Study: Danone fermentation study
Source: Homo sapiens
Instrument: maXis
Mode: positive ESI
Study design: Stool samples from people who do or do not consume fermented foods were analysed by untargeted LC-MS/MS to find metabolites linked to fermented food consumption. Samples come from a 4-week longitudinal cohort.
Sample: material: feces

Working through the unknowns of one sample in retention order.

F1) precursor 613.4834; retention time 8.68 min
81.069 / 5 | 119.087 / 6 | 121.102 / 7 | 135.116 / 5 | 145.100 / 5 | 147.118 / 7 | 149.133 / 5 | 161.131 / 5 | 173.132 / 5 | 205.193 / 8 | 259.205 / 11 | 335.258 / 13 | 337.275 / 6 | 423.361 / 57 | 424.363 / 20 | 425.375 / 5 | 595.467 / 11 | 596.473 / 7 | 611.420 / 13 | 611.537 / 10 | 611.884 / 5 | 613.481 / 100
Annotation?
Best ion formula, uncertain: C39H65O5+.
Annotated peaks: m/z 613.481 C39H65O5+ (precursor) | m/z 423.361 C30H47O+ | m/z 337.275 C21H37O3+ | m/z 335.258 C21H35O3+ | m/z 259.205 C18H27O+ | m/z 173.132 C13H17+ | m/z 149.133 C11H17+ | m/z 147.118 C11H15+ | m/z 135.116 C10H15+ | m/z 121.102 C9H13+

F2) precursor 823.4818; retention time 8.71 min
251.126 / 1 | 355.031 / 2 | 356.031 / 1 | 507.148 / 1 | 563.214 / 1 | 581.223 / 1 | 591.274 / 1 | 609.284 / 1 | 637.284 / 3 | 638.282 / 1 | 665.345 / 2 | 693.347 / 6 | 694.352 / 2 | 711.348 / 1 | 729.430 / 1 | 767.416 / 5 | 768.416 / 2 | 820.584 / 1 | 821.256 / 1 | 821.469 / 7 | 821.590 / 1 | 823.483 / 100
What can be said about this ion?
Best ion formula, uncertain: C42H72NaO14+. This scan alone may not settle the call.

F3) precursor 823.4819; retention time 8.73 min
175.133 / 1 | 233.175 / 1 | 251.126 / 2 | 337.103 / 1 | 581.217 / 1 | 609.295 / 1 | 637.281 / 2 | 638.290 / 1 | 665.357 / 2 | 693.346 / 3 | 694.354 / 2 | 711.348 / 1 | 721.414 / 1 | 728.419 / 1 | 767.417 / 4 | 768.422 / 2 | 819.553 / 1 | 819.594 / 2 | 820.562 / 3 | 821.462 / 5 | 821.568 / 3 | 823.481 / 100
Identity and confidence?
Composition C42H72NaO14+; not identified further. This scan alone may not settle the call.
